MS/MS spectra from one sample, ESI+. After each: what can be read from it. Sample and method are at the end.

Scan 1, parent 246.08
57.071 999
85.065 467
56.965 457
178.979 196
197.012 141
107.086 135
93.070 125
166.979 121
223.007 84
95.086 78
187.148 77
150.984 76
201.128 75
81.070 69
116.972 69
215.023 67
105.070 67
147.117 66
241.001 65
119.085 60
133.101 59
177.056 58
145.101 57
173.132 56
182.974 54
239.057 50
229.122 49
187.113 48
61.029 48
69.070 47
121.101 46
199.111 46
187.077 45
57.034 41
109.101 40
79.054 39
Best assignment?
By mass alone: 119.085 C9H11+, 107.086 C8H11+, 105.070 C8H9+, 95.086 C7H11+, 93.070 C7H9+, 85.065 C5H9O+, 81.070 C6H9+. Retention time: 254 s.

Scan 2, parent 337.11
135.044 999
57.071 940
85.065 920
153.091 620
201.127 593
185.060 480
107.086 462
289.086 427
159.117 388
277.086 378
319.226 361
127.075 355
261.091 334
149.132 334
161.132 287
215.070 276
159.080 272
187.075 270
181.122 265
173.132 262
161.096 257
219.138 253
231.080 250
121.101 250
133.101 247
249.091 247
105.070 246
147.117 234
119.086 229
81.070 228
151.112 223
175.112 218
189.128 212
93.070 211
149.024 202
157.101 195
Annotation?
By mass alone: 173.132 C13H17+, 161.132 C12H17+, 159.117 C12H15+, 157.101 C12H13+, 151.112 C10H15O+, 149.132 C11H17+, 127.075 C7H11O2+, 119.086 C9H11+, 107.086 C8H11+, 105.070 C8H9+, 93.070 C7H9+, 85.065 C5H9O+, 81.070 C6H9+. Retention time: 254 s.

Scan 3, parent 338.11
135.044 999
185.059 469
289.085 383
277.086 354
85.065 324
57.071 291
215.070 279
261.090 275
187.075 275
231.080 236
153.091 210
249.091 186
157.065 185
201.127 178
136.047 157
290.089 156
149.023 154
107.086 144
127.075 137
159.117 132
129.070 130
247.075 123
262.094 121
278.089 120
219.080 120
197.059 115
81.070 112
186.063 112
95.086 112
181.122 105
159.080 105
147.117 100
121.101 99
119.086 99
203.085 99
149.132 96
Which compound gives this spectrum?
By mass alone: 159.117 C12H15+, 129.070 C10H9+, 127.075 C7H11O2+, 119.086 C9H11+, 107.086 C8H11+, 95.086 C7H11+, 85.065 C5H9O+, 81.070 C6H9+, 57.071 C4H9+. Retention time: 255 s.

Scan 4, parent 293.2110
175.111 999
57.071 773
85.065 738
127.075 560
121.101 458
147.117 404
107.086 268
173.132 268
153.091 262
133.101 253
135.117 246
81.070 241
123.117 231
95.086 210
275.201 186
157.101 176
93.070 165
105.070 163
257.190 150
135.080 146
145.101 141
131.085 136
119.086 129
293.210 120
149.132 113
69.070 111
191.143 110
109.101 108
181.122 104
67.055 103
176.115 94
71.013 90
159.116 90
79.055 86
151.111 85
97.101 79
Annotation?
By mass alone: 173.132 C13H17+, 159.116 C12H15+, 145.101 C11H13+, 135.080 C9H11O+, 131.085 C10H11+, 127.075 C7H11O2+, 119.086 C9H11+, 109.101 C8H13+, 107.086 C8H11+, 105.070 C8H9+, 97.101 C7H13+, 95.086 C7H11+, 93.070 C7H9+, 85.065 C5H9O+, 81.070 C6H9+, 79.055 C6H7+, 71.013 C3H3O2+, 69.070 C5H9+. Retention time: 257 s.

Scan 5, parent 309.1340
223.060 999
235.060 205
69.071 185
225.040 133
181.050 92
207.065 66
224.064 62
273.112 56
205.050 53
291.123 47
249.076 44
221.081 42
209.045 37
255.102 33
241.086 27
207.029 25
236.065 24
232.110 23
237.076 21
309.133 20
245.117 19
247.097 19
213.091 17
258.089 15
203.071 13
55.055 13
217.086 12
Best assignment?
Unassigned. Retention time: 260 s.

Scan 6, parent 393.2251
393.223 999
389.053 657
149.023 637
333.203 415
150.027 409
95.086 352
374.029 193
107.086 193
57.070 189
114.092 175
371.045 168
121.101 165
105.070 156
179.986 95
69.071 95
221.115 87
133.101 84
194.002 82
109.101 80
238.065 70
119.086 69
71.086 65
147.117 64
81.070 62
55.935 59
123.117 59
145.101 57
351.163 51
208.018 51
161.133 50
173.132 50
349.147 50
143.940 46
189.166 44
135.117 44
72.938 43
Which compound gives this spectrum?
By mass alone: 173.132 C13H17+, 145.101 C11H13+, 119.086 C9H11+, 114.092 C6H12NO+, 109.101 C8H13+, 107.086 C8H11+, 105.070 C8H9+, 95.086 C7H11+, 81.070 C6H9+, 71.086 C5H11+, 57.070 C4H9+. Retention time: 262 s.

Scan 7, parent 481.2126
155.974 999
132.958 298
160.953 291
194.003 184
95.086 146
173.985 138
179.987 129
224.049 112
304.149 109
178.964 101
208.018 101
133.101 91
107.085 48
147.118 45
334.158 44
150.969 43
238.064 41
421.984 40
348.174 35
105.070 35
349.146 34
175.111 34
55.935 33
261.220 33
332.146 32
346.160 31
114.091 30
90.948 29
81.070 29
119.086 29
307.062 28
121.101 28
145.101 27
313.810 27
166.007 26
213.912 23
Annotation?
By mass alone: 95.086 C7H11+. Retention time: 262 s.

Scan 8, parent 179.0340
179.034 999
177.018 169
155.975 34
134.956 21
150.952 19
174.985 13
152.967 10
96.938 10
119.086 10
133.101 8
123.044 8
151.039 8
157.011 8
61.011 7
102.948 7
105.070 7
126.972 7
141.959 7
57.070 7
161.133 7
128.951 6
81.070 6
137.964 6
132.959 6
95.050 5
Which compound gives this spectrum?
No annotation. Retention time: 263 s.

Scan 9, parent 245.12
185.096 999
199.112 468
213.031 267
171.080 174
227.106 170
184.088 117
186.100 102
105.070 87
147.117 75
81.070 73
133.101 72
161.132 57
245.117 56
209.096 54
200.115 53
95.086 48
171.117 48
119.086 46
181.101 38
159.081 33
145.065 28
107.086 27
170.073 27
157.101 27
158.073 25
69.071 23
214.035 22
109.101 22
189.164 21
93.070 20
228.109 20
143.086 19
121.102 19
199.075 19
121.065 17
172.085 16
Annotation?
By mass alone: 81.070 C6H9+. Retention time: 263 s.

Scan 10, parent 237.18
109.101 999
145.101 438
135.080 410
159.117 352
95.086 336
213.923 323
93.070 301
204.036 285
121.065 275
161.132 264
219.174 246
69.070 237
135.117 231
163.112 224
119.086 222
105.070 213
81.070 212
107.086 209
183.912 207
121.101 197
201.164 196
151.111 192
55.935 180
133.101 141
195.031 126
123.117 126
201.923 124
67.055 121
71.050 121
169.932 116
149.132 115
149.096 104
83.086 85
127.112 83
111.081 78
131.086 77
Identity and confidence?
Unassigned. Retention time: 265 s.

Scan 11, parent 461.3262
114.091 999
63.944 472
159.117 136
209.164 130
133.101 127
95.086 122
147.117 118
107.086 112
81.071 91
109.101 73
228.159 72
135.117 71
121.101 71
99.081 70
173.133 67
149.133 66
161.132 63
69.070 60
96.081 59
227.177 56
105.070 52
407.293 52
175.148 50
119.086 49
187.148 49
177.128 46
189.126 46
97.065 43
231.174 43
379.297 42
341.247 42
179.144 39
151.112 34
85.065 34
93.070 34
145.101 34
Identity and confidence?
By mass alone: 173.133 C13H17+, 161.132 C12H17+, 159.117 C12H15+, 114.091 C6H12NO+, 109.101 C8H13+, 107.086 C8H11+, 105.070 C8H9+, 99.081 C6H11O+, 96.081 C6H10N+, 95.086 C7H11+, 81.071 C6H9+, 69.070 C5H9+. Retention time: 265 s.

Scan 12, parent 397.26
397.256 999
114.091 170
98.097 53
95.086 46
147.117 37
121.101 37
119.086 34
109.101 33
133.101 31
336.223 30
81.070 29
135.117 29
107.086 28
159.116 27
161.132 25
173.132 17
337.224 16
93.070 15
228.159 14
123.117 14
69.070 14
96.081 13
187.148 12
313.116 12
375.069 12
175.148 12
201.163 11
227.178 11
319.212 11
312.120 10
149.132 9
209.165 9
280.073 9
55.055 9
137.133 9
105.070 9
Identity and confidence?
By mass alone: 173.132 C13H17+, 161.132 C12H17+, 159.116 C12H15+, 149.132 C11H17+, 137.133 C10H17+, 119.086 C9H11+, 114.091 C6H12NO+, 109.101 C8H13+, 107.086 C8H11+, 105.070 C8H9+, 98.097 C6H12N+, 95.086 C7H11+, 93.070 C7H9+, 81.070 C6H9+, 69.070 C5H9+, 55.055 C4H7+. Retention time: 266 s.

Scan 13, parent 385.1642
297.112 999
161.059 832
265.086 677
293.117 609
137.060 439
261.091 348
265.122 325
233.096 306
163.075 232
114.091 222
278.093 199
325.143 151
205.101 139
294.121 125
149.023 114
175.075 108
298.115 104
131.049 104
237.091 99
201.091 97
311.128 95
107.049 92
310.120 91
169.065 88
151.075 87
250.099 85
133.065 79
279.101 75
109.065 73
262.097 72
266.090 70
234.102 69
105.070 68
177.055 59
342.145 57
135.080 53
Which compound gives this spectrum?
By mass alone: 114.091 C6H12NO+, 109.065 C7H9O+, 107.049 C7H7O+, 105.070 C8H9+. Retention time: 267 s.

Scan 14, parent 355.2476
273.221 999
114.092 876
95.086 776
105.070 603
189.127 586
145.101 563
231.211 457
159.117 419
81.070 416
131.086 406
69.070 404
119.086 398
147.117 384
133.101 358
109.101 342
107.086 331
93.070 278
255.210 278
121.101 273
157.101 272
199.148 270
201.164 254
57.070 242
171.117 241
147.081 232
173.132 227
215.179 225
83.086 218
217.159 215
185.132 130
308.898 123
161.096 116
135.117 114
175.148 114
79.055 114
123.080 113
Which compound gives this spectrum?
By mass alone: 145.101 C11H13+, 131.086 C10H11+, 123.080 C8H11O+, 119.086 C9H11+, 114.092 C6H12NO+, 109.101 C8H13+, 107.086 C8H11+, 105.070 C8H9+, 95.086 C7H11+, 93.070 C7H9+, 83.086 C6H11+, 81.070 C6H9+, 79.055 C6H7+, 69.070 C5H9+, 57.070 C4H9+. Retention time: 268 s.

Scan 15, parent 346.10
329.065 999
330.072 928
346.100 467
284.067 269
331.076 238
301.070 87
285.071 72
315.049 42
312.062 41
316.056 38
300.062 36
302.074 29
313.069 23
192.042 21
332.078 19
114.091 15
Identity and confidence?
Tentatively Eupatilin, COc1ccc(-c2cc(=O)c3c(O)c(OC)c(O)cc3o2)cc1OC or a related isomer (C18H16O7, [M+H]+). What was isolated is the M+1 isotope of that ion. (p = 0.61). Retention time: 269 s.

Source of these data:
Source: Euphorbiaceae
Instrument: Q-Exactive Plus
Study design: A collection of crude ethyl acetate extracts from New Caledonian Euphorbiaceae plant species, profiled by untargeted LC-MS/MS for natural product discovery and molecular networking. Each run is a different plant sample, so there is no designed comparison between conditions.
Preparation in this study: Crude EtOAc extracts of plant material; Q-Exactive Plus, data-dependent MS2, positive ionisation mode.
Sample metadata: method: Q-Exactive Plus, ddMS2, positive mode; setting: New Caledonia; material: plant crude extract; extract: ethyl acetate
Study: New Caledonian Euphorbiaceae part1
Accession: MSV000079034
